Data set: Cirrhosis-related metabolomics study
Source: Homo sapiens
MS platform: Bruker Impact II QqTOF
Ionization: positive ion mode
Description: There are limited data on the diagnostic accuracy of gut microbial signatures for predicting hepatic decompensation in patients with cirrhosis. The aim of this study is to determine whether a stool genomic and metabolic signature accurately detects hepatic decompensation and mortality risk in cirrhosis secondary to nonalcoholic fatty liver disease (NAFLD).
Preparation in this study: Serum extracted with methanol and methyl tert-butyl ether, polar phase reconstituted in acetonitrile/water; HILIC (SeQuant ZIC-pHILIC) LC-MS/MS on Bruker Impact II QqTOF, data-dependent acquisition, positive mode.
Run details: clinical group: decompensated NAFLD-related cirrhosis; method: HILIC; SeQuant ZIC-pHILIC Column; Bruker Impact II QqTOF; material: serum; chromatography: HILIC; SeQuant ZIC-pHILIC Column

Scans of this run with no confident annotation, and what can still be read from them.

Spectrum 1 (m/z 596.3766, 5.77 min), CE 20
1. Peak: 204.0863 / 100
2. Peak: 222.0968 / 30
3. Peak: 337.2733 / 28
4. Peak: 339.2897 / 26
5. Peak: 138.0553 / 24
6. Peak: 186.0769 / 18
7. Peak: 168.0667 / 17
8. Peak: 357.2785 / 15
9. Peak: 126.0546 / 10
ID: Formula: undetermined. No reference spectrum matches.

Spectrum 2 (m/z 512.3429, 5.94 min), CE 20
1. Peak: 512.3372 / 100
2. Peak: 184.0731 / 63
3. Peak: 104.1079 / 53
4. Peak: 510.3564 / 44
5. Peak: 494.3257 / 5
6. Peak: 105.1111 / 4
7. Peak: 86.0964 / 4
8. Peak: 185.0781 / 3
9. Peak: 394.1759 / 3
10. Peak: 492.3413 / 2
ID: Fragments with one fitting formula: 104.1079 C5H14NO+, 86.0964 C5H12N+. Formula: undetermined. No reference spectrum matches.

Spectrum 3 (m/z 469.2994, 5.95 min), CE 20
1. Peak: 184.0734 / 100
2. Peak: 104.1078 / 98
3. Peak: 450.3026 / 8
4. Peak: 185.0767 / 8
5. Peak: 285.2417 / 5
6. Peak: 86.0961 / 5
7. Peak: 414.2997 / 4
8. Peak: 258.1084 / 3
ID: Fragments with one fitting formula: 104.1078 C5H14NO+, 86.0961 C5H12N+. Formula: undetermined. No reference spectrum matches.

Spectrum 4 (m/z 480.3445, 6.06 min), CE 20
1. Peak: 104.1078 / 100 = C5H14NO+
2. Peak: 478.2939 / 64
3. Peak: 337.2744 / 60 = C21H37O3+ loss of C3H14NO3P
4. Peak: 184.0733 / 55 = C5H15NO4P+
5. Peak: 480.3449 / 34 = C24H51NO6P+ precursor
6. Peak: 341.3032 / 18
7. Peak: 339.2891 / 17 = C21H39O3+ loss of C3H12NO3P
8. Peak: 338.2781 / 17
9. Peak: 460.2827 / 14
10. Peak: 464.3138 / 10 = C23H47NO6P+ loss of CH4
ID: Probably LPC O-16:1, C24H50NO6P, as [M+H]+. Confidence 0.88. The spectrum may be mixed.

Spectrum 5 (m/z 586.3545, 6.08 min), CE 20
1. Peak: 357.2779 / 100 = C24H37O2+
2. Peak: 373.2725 / 33 = C24H37O3+
3. Peak: 358.2829 / 29
4. Peak: 355.2634 / 25
5. Peak: 375.2887 / 15 = C24H39O3+
6. Peak: 356.2638 / 9
7. Peak: 374.2766 / 8
ID: Ion C30H52NO10+, likely [M+NH4]+ of C30H48O10; structure open. Class: Steroids and steroid derivatives. Confidence 0.74.
Possible structures for C30H48O10 [M+NH4]+ (probability): CC(CCC(=O)O)C1CCC2C3C(O)CC4CC(OC5OC(C(=O)O)C(O)C(O)C5O)CCC4(C)C3CCC12C 0.18; hyodeoxycholate 6-O-(beta-glucuronate), CC(CCC(=O)O)C1CCC2C3CC(OC4OC(C(=O)O)C(O)C(O)C4O)C4CC(O)CCC4(C)C3CCC12C 0.14; chenodeoxycholoyl-24-O-(beta-glucuronate), CC(CCC(=O)OC1OC(C(=O)O)C(O)C(O)C1O)C1CCC2C3C(O)CC4CC(O)CCC4(C)C3CCC12C 0.11; deoxycholic acid 3-glucuronide, CC(CCC(=O)O)C1CCC2C3CCC4CC(OC5OC(C(=O)O)C(O)C(O)C5O)CCC4(C)C3CC(O)C12C 0.09; none of these 0.48

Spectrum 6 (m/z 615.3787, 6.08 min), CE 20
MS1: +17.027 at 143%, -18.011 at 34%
1. Peak: 385.3110 / 100 = C26H41O2+
2. Peak: 403.3208 / 68 = C26H43O3+
3. Peak: 204.0876 / 56
4. Peak: 421.3356 / 25 = C26H45O4+ loss of C6H10O7
5. Peak: 520.5197 / 21
6. Peak: 366.1423 / 20
7. Peak: 386.3142 / 20
ID: Ion C32H55O11+, likely [M+H]+ of C32H54O11; structure open. Class: Steroids and steroid derivatives. This scan alone may not settle the call. Confidence 0.80.

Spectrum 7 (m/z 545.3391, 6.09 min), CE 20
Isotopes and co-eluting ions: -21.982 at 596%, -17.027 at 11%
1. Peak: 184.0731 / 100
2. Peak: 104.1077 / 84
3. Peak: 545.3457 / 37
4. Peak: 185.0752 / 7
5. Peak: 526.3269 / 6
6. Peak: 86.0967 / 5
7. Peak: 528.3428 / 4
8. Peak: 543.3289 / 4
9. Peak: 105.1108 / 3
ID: Tentatively the lipid LPC 20:4 (C28H50NO7P, [M+H]+). What was isolated is the M+1 isotope of that ion. Confidence 0.62.

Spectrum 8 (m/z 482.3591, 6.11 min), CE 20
1. Peak: 104.1073 / 100 = C5H14NO+
2. Peak: 184.0732 / 64 = C5H15NO4P+
3. Peak: 482.3605 / 60 = C24H53NO6P+ precursor
4. Peak: 480.3458 / 25
5. Peak: 341.3058 / 17 = C21H41O3+ loss of C3H12NO3P
6. Peak: 339.2900 / 15 = C21H39O3+ loss of C3H14NO3P
7. Peak: 480.3064 / 14
8. Peak: 464.3154 / 9
9. Peak: 86.0966 / 9 = C5H12N+
10. Peak: 105.1108 / 6
ID: Probably LPC O-16:0, C24H52NO6P, as [M+H]+. Confidence 0.80. The spectrum may be mixed.

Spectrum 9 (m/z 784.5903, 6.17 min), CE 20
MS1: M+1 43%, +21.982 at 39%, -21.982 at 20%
1. Peak: 184.0735 / 100 = C5H15NO4P+
2. Peak: 784.5831 / 78 = C44H83NO8P+ precursor
3. Peak: 782.5689 / 66
4. Peak: 185.0774 / 8
ID: Ion C44H83NO8P+, likely [M+H]+ of C44H82NO8P; structure open. This scan alone may not settle the call. Confidence 0.77.

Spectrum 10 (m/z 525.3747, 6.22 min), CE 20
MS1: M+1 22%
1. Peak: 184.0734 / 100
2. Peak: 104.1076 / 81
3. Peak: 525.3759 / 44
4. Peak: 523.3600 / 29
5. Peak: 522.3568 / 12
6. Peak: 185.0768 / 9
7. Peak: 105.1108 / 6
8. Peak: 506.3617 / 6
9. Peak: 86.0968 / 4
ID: The ion is C26H55NO7P+. Class: Glycerophospholipids. What was isolated is the M+1 isotope of that ion. Confidence 0.98.

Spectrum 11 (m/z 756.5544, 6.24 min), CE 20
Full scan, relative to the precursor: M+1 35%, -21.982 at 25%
1. Peak: 184.0736 / 100 = C5H15NO4P+
2. Peak: 756.5556 / 9 = C42H79NO8P+ precursor
3. Peak: 185.0775 / 5
ID: Ion C42H79NO8P+, likely [M+H]+ of C42H78NO8P; structure open. Class: Glycerophospholipids. Confidence 0.98.

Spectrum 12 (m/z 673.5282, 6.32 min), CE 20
1. Peak: 184.0732 / 100 = C5H15NO4P+
2. Peak: 673.5289 / 8 = C37H74N2O6P+ precursor
3. Peak: 185.0770 / 6
ID: Ion C37H74N2O6P+, likely [M+H]+ of C37H73N2O6P; structure open. Class: Sphingolipids. Confidence 0.97.

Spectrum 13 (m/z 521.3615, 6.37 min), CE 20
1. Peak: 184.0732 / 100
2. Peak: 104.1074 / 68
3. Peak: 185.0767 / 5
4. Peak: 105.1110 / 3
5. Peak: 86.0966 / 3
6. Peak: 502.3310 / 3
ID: Fragments with one fitting formula: 104.1074 C5H14NO+. Candidate ion formulas, none certain: C26H53N2O6S+ 0.15. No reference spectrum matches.

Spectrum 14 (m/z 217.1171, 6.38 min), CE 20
1. Peak: 70.0656 / 100 = C4H8N+ loss of C5H9NO4
2. Peak: 112.0762 / 69 = C6H10NO+ loss of C3H7NO3
ID: Likely 2,5-Bis(acetylamino)pentanoic acid, CC(=O)NCCCC(NC(C)=O)C(=O)O (C9H16N2O4, [M+H]+). Class: Carboxylic acids and derivatives. Confidence 0.85.
Possible structures for C9H16N2O4 [M+H]+ (probability): 2,5-Bis(acetylamino)pentanoic acid, CC(=O)NCCCC(NC(C)=O)C(=O)O 0.85; none of these 0.15

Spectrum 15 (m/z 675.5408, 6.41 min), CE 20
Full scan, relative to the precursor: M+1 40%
1. Peak: 184.0733 / 100 = C5H15NO4P+
2. Peak: 675.5448 / 44 = C37H76N2O6P+ precursor
3. Peak: 673.5334 / 8
4. Peak: 185.0765 / 6
ID: Probably SM 32:1;O2, C37H75N2O6P, as [M+H]+. Confidence 0.86.

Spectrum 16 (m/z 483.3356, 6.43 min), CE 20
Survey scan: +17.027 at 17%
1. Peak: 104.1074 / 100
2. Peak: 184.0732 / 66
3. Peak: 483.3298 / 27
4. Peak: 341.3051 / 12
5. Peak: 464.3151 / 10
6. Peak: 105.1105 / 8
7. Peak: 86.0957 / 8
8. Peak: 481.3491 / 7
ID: Fragments with one fitting formula: 104.1074 C5H14NO+, 86.0957 C5H12N+. Formula: undetermined. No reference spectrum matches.

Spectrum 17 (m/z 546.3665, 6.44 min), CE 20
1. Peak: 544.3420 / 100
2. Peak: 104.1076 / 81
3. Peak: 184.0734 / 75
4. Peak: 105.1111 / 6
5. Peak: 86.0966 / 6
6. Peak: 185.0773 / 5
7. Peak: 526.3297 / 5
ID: Fragments with one fitting formula: 104.1076 C5H14NO+, 86.0966 C5H12N+. Formula: undetermined. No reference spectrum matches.

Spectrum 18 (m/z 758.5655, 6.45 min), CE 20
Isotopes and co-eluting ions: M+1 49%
1. Peak: 758.5702 / 100 = C42H81NO8P+ precursor
2. Peak: 184.0733 / 73 = C5H15NO4P+
3. Peak: 756.5565 / 5
4. Peak: 185.0775 / 4
ID: Probably PC 34:2, C42H80NO8P, as [M+H]+. This scan alone may not settle the call. Confidence 0.87.

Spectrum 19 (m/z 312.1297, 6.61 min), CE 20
1. Peak: 180.0879 / 100 = C7H10N5O+ loss of C5H8O4
2. Peak: 91.0543 / 21 = C7H7+
ID: [M+H]+ of C12H17N5O5; a weak lead is N2,N2-Dimethylguanosine, CN(C)c1nc2c(ncn2C2OC(CO)C(O)C2O)c(=O)[nH]1 or something close to it. Class: Purine nucleosides. Confidence 0.51.
Possible structures for C12H17N5O5 [M+H]+ (probability): N2,N2-Dimethylguanosine, CN(C)c1nc2c(ncn2C2OC(CO)C(O)C2O)c(=O)[nH]1 0.27; CCNc1nc2c(=O)[nH]cnc2n1C1OC(CO)C(O)C1O 0.04; none of these 0.69

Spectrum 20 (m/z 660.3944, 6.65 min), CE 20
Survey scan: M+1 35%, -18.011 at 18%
1. Peak: 431.3176 / 100 = C27H43O4+
2. Peak: 413.3062 / 66
3. Peak: 660.3921 / 48 = C33H58NO12+ precursor
4. Peak: 467.3391 / 28 = C27H47O6+ loss of C6H11NO6
5. Peak: 414.3101 / 24
6. Peak: 432.3180 / 24
7. Peak: 184.0732 / 22 = C9H12O4+•
ID: Ion C33H58NO12+, likely [M+NH4]+ of C33H54O12; structure open. Class: Steroids and steroid derivatives. Confidence 0.85.

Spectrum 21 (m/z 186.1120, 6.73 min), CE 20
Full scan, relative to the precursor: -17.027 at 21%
1. Peak: 128.0710 / 100 = C6H10NO2+ loss of C3H6O
2. Peak: 100.0764 / 48 = C5H10NO+ loss of C4H6O2
ID: Ion C9H16NO3+, likely [M+H]+ of C9H15NO3; structure open. Class: Carboxylic acids and derivatives. Confidence 1.00.
Possible structures for C9H15NO3 [M+H]+ (probability): CC(=O)CCN1CCCC1C(=O)O (in silico) 0.18; none of these 0.82

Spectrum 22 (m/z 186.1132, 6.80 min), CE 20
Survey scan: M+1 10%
1. Peak: 128.0710 / 100 = C6H10NO2+ loss of C3H6O
2. Peak: 100.0763 / 45 = C5H10NO+ loss of C4H6O2
3. Peak: 70.0652 / 18 = C4H8N+ loss of C5H8O3
ID: Ion C9H16NO3+, likely [M+H]+ of C9H15NO3; structure open. Class: Carboxylic acids and derivatives. Confidence 1.00.
Possible structures for C9H15NO3 [M+H]+ (probability): CC(=O)CCN1CCCC1C(=O)O (in silico) 0.18; none of these 0.82

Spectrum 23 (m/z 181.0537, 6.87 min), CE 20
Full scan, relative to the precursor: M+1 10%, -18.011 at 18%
1. Peak: 69.0336 / 100 = C4H5O+ loss of C2H8O3S
2. Peak: 163.0443 / 19
ID: Tentative composition C6H13O4S+. Confidence 0.72.

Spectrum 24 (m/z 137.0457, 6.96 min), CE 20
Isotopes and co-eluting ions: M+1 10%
1. Peak: 137.0461 / 100 = C5H5N4O+ precursor
2. Peak: 110.0354 / 26 = C4H4N3O+ loss of HCN
3. Peak: 119.0353 / 13 = C5H3N4+ loss of H2O
ID: Tentatively Allopurinol, Oc1ncnc2n[nH]cc12 (C5H4N4O, [M+H]+). Confidence 0.63.
Possible structures for C5H4N4O [M+H]+ (probability): Allopurinol, Oc1ncnc2n[nH]cc12 0.63; Hypoxanthine, Oc1ncnc2nc[nH]c12 0.10; 8H-purin-2-ol, Oc1ncc2c(n1)=NCN=2 0.06; none of these 0.21

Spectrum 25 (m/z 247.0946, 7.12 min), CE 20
1. Peak: 115.0506 / 100 = C4H7N2O2+ loss of C5H8O4
2. Peak: 113.0347 / 77 = C4H5N2O2+ loss of C5H10O4
3. Peak: 97.0284 / 49 = C5H5O2+ loss of C4H10N2O4
4. Peak: 126.0543 / 46 = C6H8NO2+ loss of C3H7NO4
5. Peak: 114.0674 / 45
ID: Likely 5,6-Dihydrouridine, O=C1CCN(C2OC(CO)C(O)C2O)C(=O)N1 or a close isomer (C9H14N2O6, [M+H]+). This scan alone may not settle the call. Confidence 0.71.
Possible structures for C9H14N2O6 [M+H]+ (probability): 5,6-Dihydrouridine, O=C1CCN(C2OC(CO)C(O)C2O)C(=O)N1 0.45; none of these 0.55

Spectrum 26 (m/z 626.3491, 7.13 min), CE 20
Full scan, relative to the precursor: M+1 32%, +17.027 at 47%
1. Peak: 414.3014 / 100 = C26H40NO3+
2. Peak: 432.3075 / 64
3. Peak: 415.3087 / 52
ID: Ion C32H52NO11+, likely [M+H]+ of C32H51NO11; structure open. Class: Steroids and steroid derivatives. Confidence 0.94.
Possible structures for C32H51NO11 [M+H]+ (probability): CC(CCC(=O)NCC(=O)O)C1CCC2C3CCC4CC(OC5OC(C(=O)O)C(O)C(O)C5O)CCC4(C)C3CC(O)C12C (in silico) 0.17; Glycochenodeoxycholic acid 3-glucuronide, CC(CCC(=O)NCC(=O)O)C1CCC2C3C(O)CC4CC(OC5OC(C(=O)O)C(O)C(O)C5O)CCC4(C)C3CCC12C 0.15; none of these 0.68

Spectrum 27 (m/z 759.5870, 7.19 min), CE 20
1. Peak: 184.0737 / 100 = C5H15NO4P+
2. Peak: 185.0769 / 6
3. Peak: 137.0455 / 3
4. Peak: 518.3298 / 3
5. Peak: 757.5552 / 3
ID: Tentatively the lipid SM 40:6;O2 (C45H81N2O6P, [M+H-H2O]+). Confidence 0.68.

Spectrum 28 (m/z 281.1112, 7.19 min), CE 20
1. Peak: 130.0497 / 100 = C5H8NO3+ loss of C8H9NO2
2. Peak: 107.0498 / 74 = C7H7O+ loss of C6H10N2O4
3. Peak: 73.0285 / 48 = C3H5O2+
ID: Ion C13H17N2O5+, likely [M+H]+ of C13H16N2O5; structure open. Class: Carboxylic acids and derivatives. This scan alone may not settle the call. Confidence 0.88.
Possible structures for C13H16N2O5 [M+H]+ (probability): NC(=O)CCC(NC(=O)Cc1ccc(O)cc1)C(=O)O (in silico) 0.17; 3-hydroxyphenylacetoylglutamine, NC(=O)CCC(NC(=O)Cc1cccc(O)c1)C(=O)O 0.06; none of these 0.77

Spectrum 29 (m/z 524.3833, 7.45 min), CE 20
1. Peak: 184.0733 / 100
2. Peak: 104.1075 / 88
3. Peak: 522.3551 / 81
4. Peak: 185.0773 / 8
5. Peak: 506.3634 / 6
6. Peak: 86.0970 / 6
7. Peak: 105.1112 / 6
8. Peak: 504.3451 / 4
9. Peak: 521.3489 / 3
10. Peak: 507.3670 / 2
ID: Fragments with one fitting formula: 104.1075 C5H14NO+, 86.0970 C5H12N+. Formula: undetermined. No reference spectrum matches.

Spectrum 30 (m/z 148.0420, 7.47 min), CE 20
1. Peak: 84.0447 / 100 = C4H6NO+ loss of CH4OS
2. Peak: 130.0506 / 56
ID: Ion C5H10NO2S+, likely [M+H]+ of C5H9NO2S; structure open. Confidence 0.76.

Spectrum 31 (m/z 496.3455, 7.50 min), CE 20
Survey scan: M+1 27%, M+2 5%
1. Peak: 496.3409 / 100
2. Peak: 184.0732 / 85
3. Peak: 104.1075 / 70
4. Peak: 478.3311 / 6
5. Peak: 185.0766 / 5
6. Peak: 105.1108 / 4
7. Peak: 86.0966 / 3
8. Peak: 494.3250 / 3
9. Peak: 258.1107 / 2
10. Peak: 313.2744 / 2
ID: Fragments with one fitting formula: 104.1075 C5H14NO+. Candidate ion formulas, none certain: C31H46NO4+ 0.45. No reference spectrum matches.

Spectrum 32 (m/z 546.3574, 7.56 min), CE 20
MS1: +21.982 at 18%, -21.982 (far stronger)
1. Peak: 104.1079 / 100 = C5H14NO+
2. Peak: 546.3544 / 90 = C28H53NO7P+ precursor
3. Peak: 544.3395 / 80
4. Peak: 184.0729 / 78 = C5H15NO4P+
ID: Ion C28H53NO7P+, likely [M+H]+ of C28H52NO7P; structure open. Class: Glycerophospholipids. Confidence 0.78.

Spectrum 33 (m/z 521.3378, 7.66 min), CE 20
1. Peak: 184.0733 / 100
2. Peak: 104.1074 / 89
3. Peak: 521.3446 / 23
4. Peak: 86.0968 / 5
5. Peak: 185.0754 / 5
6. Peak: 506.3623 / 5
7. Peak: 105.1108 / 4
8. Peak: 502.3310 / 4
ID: Fragments with one fitting formula: 104.1074 C5H14NO+, 86.0968 C5H12N+. Formula: undetermined. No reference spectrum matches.

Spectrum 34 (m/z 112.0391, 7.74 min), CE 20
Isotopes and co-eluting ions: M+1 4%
1. Peak: 112.0399 / 100 = C5H6NO2+ precursor
2. Peak: 95.0370 / 65 = C5H5NO+•
3. Peak: 67.0423 / 15
ID: The ion is C5H6NO2+. Another ion of the same compound would help confirm this. Confidence 0.90.
